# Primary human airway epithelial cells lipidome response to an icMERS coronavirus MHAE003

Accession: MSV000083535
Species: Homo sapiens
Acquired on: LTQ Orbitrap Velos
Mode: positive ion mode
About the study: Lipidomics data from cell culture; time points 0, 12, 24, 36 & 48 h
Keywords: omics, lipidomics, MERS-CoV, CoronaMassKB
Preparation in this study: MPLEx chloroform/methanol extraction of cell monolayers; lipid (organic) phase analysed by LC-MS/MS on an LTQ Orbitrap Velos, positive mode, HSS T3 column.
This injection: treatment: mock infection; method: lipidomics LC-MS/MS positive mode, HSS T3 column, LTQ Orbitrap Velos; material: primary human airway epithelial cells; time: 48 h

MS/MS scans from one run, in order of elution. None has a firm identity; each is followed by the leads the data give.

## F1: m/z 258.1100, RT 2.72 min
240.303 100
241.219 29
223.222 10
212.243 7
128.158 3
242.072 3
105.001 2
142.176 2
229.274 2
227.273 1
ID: Ion formula probably C8H21NO6P+. Some main peaks are unassigned, so the spectrum may be mixed.

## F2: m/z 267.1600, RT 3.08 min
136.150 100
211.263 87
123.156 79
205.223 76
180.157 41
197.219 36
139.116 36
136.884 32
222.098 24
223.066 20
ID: Ion formula probably C15H23O4+. A better scan would help confirm this. Some main peaks are unassigned, so the spectrum may be mixed.

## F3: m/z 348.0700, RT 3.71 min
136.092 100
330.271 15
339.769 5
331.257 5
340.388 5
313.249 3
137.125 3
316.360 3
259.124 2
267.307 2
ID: Ion formula probably C10H15N5O7P+. A better scan would help confirm this. Some main peaks are unassigned, so the spectrum may be mixed.

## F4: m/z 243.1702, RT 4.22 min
139.087 100 C7H11N2O+
211.144 43 C11H19N2O2+ (loss of CH4O)
179.118 30 C10H15N2O+ (loss of C2H8O2)
99.092 9 C5H11N2+
243.171 9 C12H23N2O3+ precursor
140.143 8 C9H18N+
193.133 6 C11H17N2O+ (loss of CH6O2)
97.065 5 C6H9O+
115.075 5 C6H11O2+
161.107 5 C10H13N2+ (loss of C2H10O3)
ID: C12H23N2O3+; most likely C12H22N2O3 as [M+H]+. No structure assigned.

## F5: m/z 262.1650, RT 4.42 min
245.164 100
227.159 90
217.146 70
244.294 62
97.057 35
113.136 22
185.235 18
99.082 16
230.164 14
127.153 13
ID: Ion formula probably C12H24NO5+. The call may need more than this one scan. Some main peaks are unassigned, so the spectrum may be mixed.

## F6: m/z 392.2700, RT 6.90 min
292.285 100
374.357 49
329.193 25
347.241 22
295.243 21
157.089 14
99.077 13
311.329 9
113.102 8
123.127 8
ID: No confident match or formula.

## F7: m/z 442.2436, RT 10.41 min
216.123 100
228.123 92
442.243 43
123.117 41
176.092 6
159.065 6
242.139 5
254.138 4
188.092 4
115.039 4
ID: By mass alone: 123.117 C9H15+. Tentative formulas, best first: C22H36NO8+ (98% of fragment height).

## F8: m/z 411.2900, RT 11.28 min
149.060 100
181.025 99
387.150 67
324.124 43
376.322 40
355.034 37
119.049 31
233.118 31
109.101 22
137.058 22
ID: By mass alone: 109.101 C8H13+.

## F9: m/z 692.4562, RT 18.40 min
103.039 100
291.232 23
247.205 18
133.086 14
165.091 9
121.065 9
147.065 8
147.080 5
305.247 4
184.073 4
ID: By mass alone: 103.039 C4H7O3+. Tentative formulas, best first: C35H66NO12+ (95% of fragment height).

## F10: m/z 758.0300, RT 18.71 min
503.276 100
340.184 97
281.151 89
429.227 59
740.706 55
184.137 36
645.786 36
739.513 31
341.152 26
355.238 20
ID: Reads as siloxane background ion. A better scan would help confirm this.

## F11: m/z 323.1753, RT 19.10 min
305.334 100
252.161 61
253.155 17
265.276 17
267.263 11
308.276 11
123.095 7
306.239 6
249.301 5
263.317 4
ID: Ion formula C20H23N2O2+; adduct and structure open. A better scan would help confirm this.

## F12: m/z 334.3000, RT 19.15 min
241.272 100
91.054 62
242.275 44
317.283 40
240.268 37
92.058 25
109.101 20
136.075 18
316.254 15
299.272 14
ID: By mass alone: 109.101 C8H13+, 91.054 C7H7+.

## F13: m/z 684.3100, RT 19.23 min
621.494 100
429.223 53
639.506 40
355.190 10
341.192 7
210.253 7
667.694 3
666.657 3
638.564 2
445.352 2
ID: Reads as siloxane background ion. A better scan would help confirm this.

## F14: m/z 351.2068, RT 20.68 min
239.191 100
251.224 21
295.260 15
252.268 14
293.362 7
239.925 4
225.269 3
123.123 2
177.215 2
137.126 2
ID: Ion formula C22H27N2O2+; adduct and structure open. A better scan would help confirm this.

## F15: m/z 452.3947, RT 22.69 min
133.086 100
239.149 27 C10H23O6+
177.112 17
379.305 12 C20H43O6+ (loss of C4H11N)
416.359 8
151.096 8 C6H15O4+
195.122 6 C8H19O5+
229.215 5 C14H29O2+
109.101 5 C8H13+
184.073 4
ID: Tentatively CCCCCCCCCCCCCCOCCOCCOCCOCCOCCO or a related isomer (C24H50O6, [M+NH4]+).
Candidates for C24H50O6 [M+NH4]+, with the chance of each: 0.53 CCCCCCCCCCCCCCOCCOCCOCCOCCOCCO | 0.47 not listed

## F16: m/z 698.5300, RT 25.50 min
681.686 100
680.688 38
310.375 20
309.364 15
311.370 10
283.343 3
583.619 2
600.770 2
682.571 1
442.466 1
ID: Ion formula probably C36H74NO11+. What was isolated is the M+2 isotope of that ion.

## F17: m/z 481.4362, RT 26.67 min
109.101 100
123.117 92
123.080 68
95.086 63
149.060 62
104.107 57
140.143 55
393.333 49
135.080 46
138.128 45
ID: By mass alone: 140.143 C9H18N+, 138.128 C9H16N+, 123.117 C9H15+, 109.101 C8H13+, 104.107 C5H14NO+, 95.086 C7H11+. Tentative formulas, best first: C29H57N2O3+ (78% of fragment height).

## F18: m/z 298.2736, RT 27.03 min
240.232 100 C15H30NO+ (loss of C3H6O)
298.274 53 C18H36NO2+ precursor
266.248 8 C17H32NO+ (loss of CH4O)
224.237 4
254.247 1
102.091 1
ID: C18H36NO2+; most likely C18H35NO2 as [M+H]+. No structure assigned.

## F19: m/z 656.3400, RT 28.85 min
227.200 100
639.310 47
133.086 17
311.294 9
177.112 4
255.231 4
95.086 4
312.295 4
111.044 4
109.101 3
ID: Tentative formulas, best first: C34H51NNaO10+ (85% of fragment height).

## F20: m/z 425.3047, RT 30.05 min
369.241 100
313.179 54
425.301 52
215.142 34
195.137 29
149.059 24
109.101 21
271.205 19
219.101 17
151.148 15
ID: Precursor loses C4H8 to 369.241. Tentative formulas, best first: C28H41O3+ (92% of fragment height). If C28H41O3+: fragment formulas: 369.241 C24H33O3+, 313.179 C20H25O3+, 271.205 C19H27O+, 219.101 C13H15O3+, 215.142 C15H19O+, 195.137 C12H19O2+, 151.148 C11H19+, 149.059 C9H9O2+, 109.101 C8H13+.

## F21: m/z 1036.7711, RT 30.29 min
133.086 100 C6H13O3+
177.112 25 C8H17O4+
117.091 19 C6H13O2+
97.101 9 C7H13+
131.070 8 C6H11O3+
111.117 7 C8H15+
175.096 5 C8H15O4+
125.132 2
113.060 2
161.116 2
ID: C52H110NO18+; most likely C52H106O18 as [M+NH4]+. No structure assigned.
Candidates for C52H106O18 [M+NH4]+, with the chance of each: 0.48 CCCCCCCCCCCCCCCCCCOCCOCCOCCOCCOCCOCCOCCOCCOCCOCCOCCOCCOCCOCCOCCOCCOCCO | 0.52 not listed

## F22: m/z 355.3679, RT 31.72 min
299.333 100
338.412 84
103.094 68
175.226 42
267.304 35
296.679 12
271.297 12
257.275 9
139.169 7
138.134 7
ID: Ion formula probably C22H47N2O+. Some main peaks are unassigned, so the spectrum may be mixed.

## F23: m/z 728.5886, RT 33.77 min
133.086 100
177.112 20
117.091 12 C6H13O2+
97.101 11 C7H13+
184.073 7
111.117 6 C8H15+
146.981 5
339.289 4 C21H39O3+
131.070 4 C6H11O3+
95.086 3
ID: Tentatively CCCCCCCCCCCCCCCCCCOCCOCCOCCOCCOCCOCCOCCOCCOCCOCCO or a related isomer (C38H78O11, [M+NH4]+). Likely class: Organooxygen compounds.
Candidates for C38H78O11 [M+NH4]+, with the chance of each: 0.62 CCCCCCCCCCCCCCCCCCOCCOCCOCCOCCOCCOCCOCCOCCOCCOCCO | 0.38 not listed

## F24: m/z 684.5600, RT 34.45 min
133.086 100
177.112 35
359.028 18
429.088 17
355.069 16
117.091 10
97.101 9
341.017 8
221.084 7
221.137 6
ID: Reads as siloxane background ion.

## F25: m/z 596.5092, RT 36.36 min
133.086 100
177.112 25
227.200 20 C14H27O2+
255.231 18 C16H31O2+
596.503 11 C32H70NO8+ precursor
97.101 9 C7H13+
117.091 7 C6H13O2+
256.236 7
111.117 6 C8H15+
228.204 6
ID: Tentatively CCCCCCCCCCCCCCCCCCOCCOCCOCCOCCOCCOCCOCCO or a related isomer (C32H66O8, [M+NH4]+). Likely class: Organooxygen compounds.
Candidates for C32H66O8 [M+NH4]+, with the chance of each: 0.65 CCCCCCCCCCCCCCCCCCOCCOCCOCCOCCOCCOCCOCCO | 0.35 not listed

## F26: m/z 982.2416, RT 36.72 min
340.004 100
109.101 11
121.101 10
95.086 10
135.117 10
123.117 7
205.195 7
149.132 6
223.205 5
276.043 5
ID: By mass alone: 149.132 C11H17+, 135.117 C10H15+, 123.117 C9H15+, 121.101 C9H13+, 109.101 C8H13+, 95.086 C7H11+.

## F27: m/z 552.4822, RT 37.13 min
133.086 100
177.112 24
283.175 15 C12H27O7+
97.101 9 C7H13+
111.117 6 C8H15+
195.122 6 C8H19O5+
239.149 5 C10H23O6+
117.091 5 C6H13O2+
296.330 3
535.459 3
ID: Tentatively CCCCCCCCCCCCCCCCCCOCCOCCOCCOCCOCCOCCO or a related isomer (C30H62O7, [M+NH4]+). Likely class: Organooxygen compounds.
Candidates for C30H62O7 [M+NH4]+, with the chance of each: 0.56 CCCCCCCCCCCCCCCCCCOCCOCCOCCOCCOCCOCCO | 0.44 not listed

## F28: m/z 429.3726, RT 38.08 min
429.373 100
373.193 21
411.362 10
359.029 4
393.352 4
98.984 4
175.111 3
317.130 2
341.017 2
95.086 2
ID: C29H49O2+; most likely C29H48O2 as [M+H]+. No structure assigned.

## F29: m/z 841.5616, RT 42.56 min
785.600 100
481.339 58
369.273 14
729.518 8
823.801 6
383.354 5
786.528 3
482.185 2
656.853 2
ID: Ion formula probably C54H73N4O4+. Another ion of the same compound would help confirm this. Some main peaks are unassigned, so the spectrum may be mixed.

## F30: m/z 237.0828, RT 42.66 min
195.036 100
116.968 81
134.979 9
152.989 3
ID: Reads as calcium adduct ion (CaC8H21O3S+).

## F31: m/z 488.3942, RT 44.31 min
327.253 100 C19H35O4+
127.112 34 C8H15O+
109.101 11 C8H13+
309.278 6 C20H37O2+
233.117 2
432.275 1
201.148 1
375.208 1
ID: Ion formula probably C27H54NO6+.

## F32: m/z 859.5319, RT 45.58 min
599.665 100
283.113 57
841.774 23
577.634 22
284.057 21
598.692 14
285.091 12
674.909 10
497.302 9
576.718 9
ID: Ion formula probably C50H76NaO10+. Some main peaks are unassigned, so the spectrum may be mixed.

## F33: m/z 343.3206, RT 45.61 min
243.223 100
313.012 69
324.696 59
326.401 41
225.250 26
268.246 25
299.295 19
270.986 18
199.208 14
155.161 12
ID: Ion formula probably C21H43O3+. A better scan would help confirm this. Some main peaks are unassigned, so the spectrum may be mixed.

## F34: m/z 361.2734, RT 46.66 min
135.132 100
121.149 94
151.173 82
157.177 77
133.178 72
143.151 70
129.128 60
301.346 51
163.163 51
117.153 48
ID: Ion formula C23H37O3+; adduct and structure open. A better scan would help confirm this. Some main peaks are unassigned, so the spectrum may be mixed.
